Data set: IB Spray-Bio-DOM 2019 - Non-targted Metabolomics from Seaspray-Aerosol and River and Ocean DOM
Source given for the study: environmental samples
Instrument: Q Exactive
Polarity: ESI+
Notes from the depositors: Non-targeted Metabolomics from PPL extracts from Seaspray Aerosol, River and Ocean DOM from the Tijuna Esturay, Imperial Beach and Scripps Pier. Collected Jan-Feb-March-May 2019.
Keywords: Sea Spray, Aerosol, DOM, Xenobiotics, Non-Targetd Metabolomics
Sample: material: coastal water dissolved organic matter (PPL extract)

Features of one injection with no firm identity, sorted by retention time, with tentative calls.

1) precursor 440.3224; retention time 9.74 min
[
81.0702: 11.4 <C6H9+>
83.0859: 5.9 <C6H11+>
85.1014: 6.3 <C6H13+>
95.0857: 14.4 <C7H11+>
97.1014: 5.4 <C7H13+>
109.1014: 8.6 <C8H13+>
123.1172: 6.2 <C9H15+>
185.1540: 90.9 <C11H21O2+>
286.2466: 5.4
299.2587: 100.0 <C18H35O3+>
]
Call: Ion formula probably C21H46NO8+. The call may need more than this one scan. Confidence 0.64.
Candidates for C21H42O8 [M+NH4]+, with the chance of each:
- CCCCCCCCC(=O)OCCOCCOCCOCCOCCOCCO (34%)
- CC(CC(=O)OCCOCCOCCOCCOCCOCCO)CC(C)(C)C (3%)
- not listed (63%)

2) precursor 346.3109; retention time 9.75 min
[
81.0702: 5.5 <C6H9+>
91.0544: 100.0 <C7H7+>
95.0856: 4.9 <C7H11+>
109.1013: 4.6 <C8H13+>
127.1119: 9.9 <C8H15O+>
155.1433: 11.1 <C10H19O+>
211.2100: 5.7
254.2546: 60.0
]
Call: Likely formula C23H40NO ([M]+, ion C23H40NO+). Class: Benzene and substituted derivatives. Confidence 0.86.
Candidates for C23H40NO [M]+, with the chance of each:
- CC(=O)CCCCCCCCCCCC[N+](C)(C)Cc1ccccc1 (6%)
- CCCCCCCCCCCC(=O)CC[N+](C)(C)Cc1ccccc1 (in silico) (4%)
- CCCCCCCCC(=O)CCCCC[N+](C)(C)Cc1ccccc1 (in silico) (3%)
- not listed (87%)

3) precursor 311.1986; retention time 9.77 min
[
81.0702: 9.0 <C6H9+>
83.0857: 7.1 <C6H11+>
85.1014: 81.0 <C6H13+>
93.0700: 5.5 <C7H9+>
95.0857: 9.0 <C7H11+>
97.1014: 6.5 <C7H13+>
98.9843: 100.0 <H4O4P+>
99.1169: 7.8 <C7H15+>
107.0856: 7.3 <C8H11+>
109.1013: 7.3 <C8H13+>
111.1169: 4.3 <C8H15+>
119.0857: 4.7 <C9H11+>
121.1014: 6.6 <C9H13+>
133.1012: 4.4 <C10H13+>
135.1169: 4.3 <C10H15+>
143.0106: 50.1 <C2H8O5P+>
145.1015: 5.1 <C11H13+>
149.0964: 4.5 <C10H13O+>
159.1168: 4.4 <C12H15+>
163.1117: 4.4 <C11H15O+>
191.1069: 5.1
199.0605: 7.1
209.1172: 17.2
219.1370: 4.0
233.1539: 4.1
237.1107: 10.9
265.1805: 11.5
266.1836: 27.3
311.1988: 8.5 <precursor>
]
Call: Likely formula C14H31O5P ([M+H]+, ion C14H32O5P+). Confidence 0.84.

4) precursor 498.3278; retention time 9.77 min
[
87.0443: 10.2 <C4H7O2+>
103.0392: 4.0 <C4H7O3+>
145.0862: 100.0 <C7H13O3+>
185.1539: 62.5 <C11H21O2+>
]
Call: Likely formula C23H44O10 ([M+NH4]+, ion C23H48NO10+). This scan alone may not settle the call. Confidence 0.76.

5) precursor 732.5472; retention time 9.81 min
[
99.0806: 6.1 <C6H11O+>
101.0963: 5.2 <C6H13O+>
115.0756: 16.3 <C6H11O2+>
117.0912: 100.0 <C6H13O2+>
175.1332: 41.1 <C9H19O3+>
233.1752: 14.7 <C12H25O4+>
]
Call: Likely PPG (12), CC(O)COC(C)COC(C)COC(C)COC(C)COC(C)COC(C)COC(C)COC(C)COC(C)COC(C)COC(C)CO (C36H74O13, [M+NH4]+). Class: Organooxygen compounds. Confidence 0.89.
Candidates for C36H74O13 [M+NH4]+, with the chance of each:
- PPG (12), CC(O)COC(C)COC(C)COC(C)COC(C)COC(C)COC(C)COC(C)COC(C)COC(C)COC(C)COC(C)CO (89%)
- not listed (11%)

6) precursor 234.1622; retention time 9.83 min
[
79.0546: 2.1 <C6H7+>
81.0702: 12.5 <C6H9+>
83.0494: 1.9 <C5H7O+>
83.0858: 34.2 <C6H11+>
85.0650: 2.5 <C5H9O+>
85.1015: 1.4 <C6H13+>
86.0602: 6.1 <C4H8NO+>
86.0966: 1.4 <C5H12N+>
88.0759: 3.2 <C4H10NO+>
93.0700: 6.6 <C7H9+>
95.0857: 10.7 <C7H11+>
97.0650: 9.8 <C6H9O+>
97.1014: 26.3 <C7H13+>
99.0807: 1.4 <C6H11O+>
100.0758: 11.7 <C5H10NO+>
102.0916: 1.4 <C5H12NO+>
107.0857: 12.9 <C8H11+>
109.1014: 5.0 <C8H13+>
111.0806: 10.5 <C7H11O+>
111.1170: 1.5 <C8H15+>
114.0915: 11.2 <C6H12NO+>
121.1014: 11.3 <C9H13+>
123.1170: 3.8 <C9H15+>
125.0963: 7.8 <C8H13O+>
128.1072: 5.9 <C7H14NO+>
135.1170: 3.9
139.1120: 3.0
139.1483: 2.5 <C10H19+ (C2H6ClNO lost)>
142.1230: 3.2 <C8H16NO+ (C4H9Cl lost)>
156.1749: 2.5 <C10H22N+ (C2H3ClO lost)>
163.1484: 34.6
181.1589: 17.3
193.1591: 1.5
198.1856: 20.4 <C12H24NO+ (HCl lost)>
234.1624: 100.0 <precursor>
]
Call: Ion formula probably C12H25ClNO+. Confidence 0.79.

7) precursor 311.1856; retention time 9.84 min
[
81.0702: 7.6 <C6H9+>
83.0858: 5.5 <C6H11+>
85.1014: 24.8 <C6H13+>
87.0443: 4.7 <C4H7O2+>
93.0700: 5.4 <C7H9+>
95.0857: 10.2 <C7H11+>
98.9843: 31.1
107.0857: 8.4 <C8H11+>
109.1014: 9.4 <C8H13+>
111.0443: 4.7 <C6H7O2+>
111.0806: 5.2 <C7H11O+>
115.0392: 37.9 <C5H7O3+>
119.0858: 6.5 <C9H11+>
121.1013: 8.2 <C9H13+>
123.0807: 5.4 <C8H11O+>
123.1170: 5.6 <C9H15+>
131.0857: 5.6 <C10H11+>
133.1013: 6.0 <C10H13+>
135.0806: 5.6 <C9H11O+>
137.0965: 6.7 <C9H13O+>
143.0107: 16.0
149.0964: 11.1 <C10H13O+>
153.0913: 8.4 <C9H13O2+>
159.0811: 5.8 <C11H11O+>
167.0342: 23.3 <C8H7O4+>
167.1066: 5.0 <C10H15O2+>
177.0913: 16.3 <C11H13O2+>
179.1069: 7.0 <C11H15O2+>
195.1019: 100.0 <C11H15O3+>
205.0862: 10.3
209.1170: 16.5 <C12H17O3+>
223.0968: 60.7 <C12H15O4+ (C5H12O lost)>
227.1282: 48.6 <C12H19O4+ (C5H8O lost)>
233.1541: 7.4 <C15H21O2+ (C2H6O3 lost)>
237.1114: 16.0
255.1230: 14.9 <C13H19O5+ (C4H8 lost)>
]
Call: Likely formula C17H26O5 ([M+H]+, ion C17H27O5+). Confidence 0.76.

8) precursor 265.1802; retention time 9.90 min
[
81.0701: 9.4 <C6H9+>
83.0857: 5.2 <C6H11+>
93.0701: 9.1 <C7H9+>
95.0857: 13.0 <C7H11+>
105.0700: 6.6 <C8H9+>
107.0859: 10.2 <C8H11+>
109.1014: 14.3 <C8H13+>
119.0857: 10.2 <C9H11+>
121.1013: 10.8 <C9H13+>
123.0806: 6.1 <C8H11O+>
123.1171: 8.5 <C9H15+>
131.0858: 8.0 <C10H11+>
133.1013: 7.8 <C10H13+>
135.0807: 7.0 <C9H11O+>
135.1170: 7.6 <C10H15+>
137.0964: 7.2 <C9H13O+>
145.1014: 12.0 <C11H13+>
147.1173: 5.9 <C11H15+>
149.0237: 48.2
149.0964: 7.0 <C10H13O+>
149.1327: 5.4 <C11H17+>
159.1170: 10.9 <C12H15+>
163.1118: 6.4 <C11H15O+>
173.1327: 7.7 <C13H17+ (C3H8O3 lost)>
177.1277: 5.0 <C12H17O+ (C4H8O2 lost)>
187.1122: 5.0 <C13H15O+ (C3H10O2 lost)>
187.1484: 16.9 <C14H19+ (C2H6O3 lost)>
191.1069: 9.2 <C12H15O2+ (C4H10O lost)>
191.1433: 6.8 <C13H19O+ (C3H6O2 lost)>
205.1227: 9.6 <C13H17O2+ (C3H8O lost)>
205.1591: 12.4 <C14H21O+ (C2H4O2 lost)>
215.1440: 4.9 <C15H19O+ (CH6O2 lost)>
233.1189: 5.8
233.1543: 22.2 <C15H21O2+ (CH4O lost)>
247.1699: 10.7 <C16H23O2+ (H2O lost)>
265.1806: 100.0 <precursor>
]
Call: Likely formula C16H24O3 ([M+H]+, ion C16H25O3+). Confidence 0.85.

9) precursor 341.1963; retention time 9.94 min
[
81.0701: 9.1 <C6H9+>
85.0288: 5.5 <C4H5O2+>
93.0701: 7.6 <C7H9+>
95.0494: 4.8 <C6H7O+>
95.0857: 11.4 <C7H11+>
97.0651: 4.9 <C6H9O+>
105.0700: 6.6 <C8H9+>
107.0858: 8.4 <C8H11+>
109.0649: 5.0 <C7H9O+>
109.1013: 8.4 <C8H13+>
111.0807: 4.2 <C7H11O+>
113.0237: 9.8 <C5H5O3+>
115.0392: 8.6 <C5H7O3+>
119.0861: 6.7 <C9H11+>
121.1014: 10.0 <C9H13+>
123.0807: 4.9 <C8H11O+>
127.0757: 4.2 <C7H11O2+>
133.1011: 7.3 <C10H13+>
135.0805: 4.4 <C9H11O+>
135.1170: 5.7 <C10H15+>
143.0858: 4.2 <C11H11+>
145.0498: 6.5 <C6H9O4+>
145.1017: 5.7 <C11H13+>
147.1173: 5.0 <C11H15+>
157.1017: 5.9 <C12H13+>
161.0959: 5.0 <C11H13O+>
165.0915: 4.7 <C10H13O2+>
171.1169: 5.7 <C13H15+>
179.1073: 5.8 <C11H15O2+>
197.1539: 14.3 <C12H21O2+>
207.1019: 100.0 <C12H15O3+>
235.0968: 46.8
253.1068: 25.9 <C13H17O5+ (C5H12O lost)>
267.1197: 23.9
309.1488: 4.2
323.2002: 5.3
]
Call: Likely formula C18H28O6 ([M+H]+, ion C18H29O6+). Confidence 0.84.

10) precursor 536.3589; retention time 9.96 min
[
86.0965: 4.6 <C5H12N+>
104.1072: 100.0 <C5H14NO+>
132.1022: 20.6 <C6H14NO2+>
178.1075: 4.2 <C7H16NO4+>
536.3586: 74.4 <precursor>
]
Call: Likely LDGCC 20:5, CCC=CCC=CCC=CCC=CCC=CCCCC(=O)OCC(O)COC(OCC[N+](C)(C)C)C(=O)[O-] or a close isomer (C30H49NO7, [M+H]+). This scan alone may not settle the call. Confidence 0.73.
Candidates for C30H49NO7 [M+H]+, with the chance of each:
- LDGCC 20:5, CCC=CCC=CCC=CCC=CCC=CCCCC(=O)OCC(O)COC(OCC[N+](C)(C)C)C(=O)[O-] (22%)
- not listed (78%)

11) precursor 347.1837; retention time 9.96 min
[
81.0701: 15.7 <C6H9+>
83.0857: 12.8 <C6H11+>
91.0544: 30.8 <C7H7+>
92.0577: 10.6
93.0701: 13.0 <C7H9+>
95.0856: 18.2 <C7H11+>
105.0700: 10.7 <C8H9+>
107.0857: 11.8 <C8H11+>
109.1014: 13.3 <C8H13+>
117.0699: 8.4 <C9H9+>
119.0857: 12.7 <C9H11+>
121.1012: 10.2 <C9H13+>
129.0700: 9.5 <C10H9+>
131.0859: 13.3 <C10H11+>
133.1015: 9.6 <C10H13+>
143.0858: 10.1 <C11H11+>
145.1014: 14.1 <C11H13+>
147.1172: 6.8 <C11H15+>
157.1015: 13.1 <C12H13+>
159.1172: 15.4 <C12H15+>
171.1172: 15.4 <C13H15+>
173.1327: 11.3 <C13H17+>
185.1332: 9.7 <C14H17+>
195.1173: 7.9 <C15H15+>
209.1333: 8.0 <C16H17+>
211.1489: 9.5 <C16H19+>
211.2061: 32.5 <C14H27O+>
212.2094: 48.6
213.1641: 24.1 <C16H21+>
227.1794: 14.3 <C17H23+>
237.1646: 11.6
241.2723: 13.0
255.1748: 19.1 <C18H23O+ (H5NaO4 lost)>
287.1649: 6.7 <C18H23O3+ (H5NaO2 lost)>
329.2117: 10.2
347.1836: 100.0 <precursor>
]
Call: Ion formula probably C18H28NaO5+. Confidence 0.75.

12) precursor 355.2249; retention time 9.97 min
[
81.0701: 4.0 <C6H9+>
83.0858: 5.8 <C6H11+>
85.1014: 39.1 <C6H13+>
89.0599: 80.8 <C4H9O2+>
95.0857: 5.0 <C7H11+>
97.1013: 7.4 <C7H13+>
98.9844: 100.0 <H4O4P+>
125.0001: 20.1 <C2H6O4P+>
169.0264: 6.0 <C4H10O5P+>
187.0369: 69.9 <C4H12O6P+>
355.2263: 20.2 <precursor>
]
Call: [M+H]+ of C16H35O6P; a weak lead is 2-(2-dodecoxyethoxy)ethyl dihydrogen phosphate, CCCCCCCCCCCCOCCOCCOP(=O)(O)O or something close to it. Class: Organic phosphoric acids and derivatives. Confidence 0.51.
Candidates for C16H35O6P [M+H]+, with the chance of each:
- 2-(2-dodecoxyethoxy)ethyl dihydrogen phosphate, CCCCCCCCCCCCOCCOCCOP(=O)(O)O (27%)
- not listed (73%)

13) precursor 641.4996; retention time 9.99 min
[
79.0545: 38.9 <C6H7+>
81.0702: 100.0 <C6H9+>
83.0857: 19.7 <C6H11+>
91.0543: 29.6 <C7H7+>
93.0701: 49.0 <C7H9+>
95.0492: 18.3 <C6H7O+>
95.0857: 96.0 <C7H11+>
97.0650: 20.3 <C6H9O+>
97.1013: 20.2 <C7H13+>
101.0599: 62.1 <C5H9O2+>
105.0702: 64.4 <C8H9+>
107.0857: 46.8 <C8H11+>
109.1014: 60.3 <C8H13+>
119.0857: 46.0 <C9H11+>
121.1014: 93.1 <C9H13+>
123.1171: 32.1 <C9H15+>
125.0602: 19.6 <C7H9O2+>
131.0857: 36.3 <C10H11+>
133.1014: 46.4 <C10H13+>
135.1171: 66.6 <C10H15+>
145.1013: 36.4 <C11H13+>
147.1171: 41.7 <C11H15+>
149.1329: 41.0 <C11H17+>
151.0756: 24.2 <C9H11O2+>
157.0864: 37.5 <C8H13O3+>
159.1173: 24.1 <C12H15+>
161.1329: 28.0 <C12H17+>
163.1483: 23.2 <C12H19+>
171.1172: 22.9 <C13H15+>
175.1485: 21.7 <C13H19+>
184.0735: 26.6 <C9H12O4+•>
369.3518: 34.7
387.3626: 25.7 <C27H47O+>
395.3690: 18.8
519.4199: 18.9
551.4479: 22.9 <C37H59O3+ (H10O5 lost)>
]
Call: Likely formula C37H68O8 ([M+H]+, ion C37H69O8+). Confidence 0.89.

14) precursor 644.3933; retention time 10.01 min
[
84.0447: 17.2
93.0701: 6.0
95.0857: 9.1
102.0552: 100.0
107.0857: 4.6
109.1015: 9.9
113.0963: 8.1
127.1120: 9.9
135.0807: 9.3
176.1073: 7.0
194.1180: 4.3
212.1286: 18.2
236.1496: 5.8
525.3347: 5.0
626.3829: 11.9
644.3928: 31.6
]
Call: Mass differences fit H2O to 626.3829. Candidate ion formulas, none certain: C33H59NO9P+ 0.71; C38H55NNaO6+ 0.14. Top candidate: [M+H]+ of C33H58NO9P. If C33H59NO9P+: fragments: 626.3829 C33H57NO8P+, 525.3347 C29H50O6P+, 236.1496 C10H22NO5+, 212.1286 C11H18NO3+, 194.1180 C11H16NO2+, 176.1073 C11H14NO+, 135.0807 C9H11O+, 127.1120 C8H15O+, 113.0963 C7H13O+, 109.1015 C8H13+, 107.0857 C8H11+, 102.0552 C4H8NO2+, 95.0857 C7H11+, 93.0701 C7H9+, 84.0447 C4H6NO+.

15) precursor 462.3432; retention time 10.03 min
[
104.1071: 100.0 <C5H14NO+>
132.1021: 19.9 <C6H14NO2+>
462.3435: 87.6 <precursor>
]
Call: [M+H]+ of C24H47NO7; a weak lead is LDGCC 14:0, CCCCCCCCCCCCCC(=O)OCC(O)COC(OCC[N+](C)(C)C)C(=O)[O-] or something close to it. Confidence 0.63.
Candidates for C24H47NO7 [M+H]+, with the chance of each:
- LDGCC 14:0, CCCCCCCCCCCCCC(=O)OCC(O)COC(OCC[N+](C)(C)C)C(=O)[O-] (63%)
- not listed (37%)

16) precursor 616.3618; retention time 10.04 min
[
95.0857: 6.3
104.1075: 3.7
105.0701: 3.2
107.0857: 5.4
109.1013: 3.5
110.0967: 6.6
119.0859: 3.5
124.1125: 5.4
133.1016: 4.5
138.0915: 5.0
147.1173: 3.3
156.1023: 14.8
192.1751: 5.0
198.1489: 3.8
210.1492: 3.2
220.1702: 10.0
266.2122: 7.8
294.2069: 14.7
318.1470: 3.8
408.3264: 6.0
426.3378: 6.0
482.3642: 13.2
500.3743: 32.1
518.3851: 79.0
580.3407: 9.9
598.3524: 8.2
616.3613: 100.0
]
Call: Mass differences fit H2O to 598.3524, 2 H2O to 580.3407, H3PO4 to 518.3851. Fragments with one fitting formula: 156.1023 C8H14NO2+, 138.0915 C8H12NO+, 133.1016 C10H13+, 124.1125 C8H14N+, 110.0967 C7H12N+, 107.0857 C8H11+, 95.0857 C7H11+. Candidate ion formulas, none certain: C33H55KNO7+ 0.27.
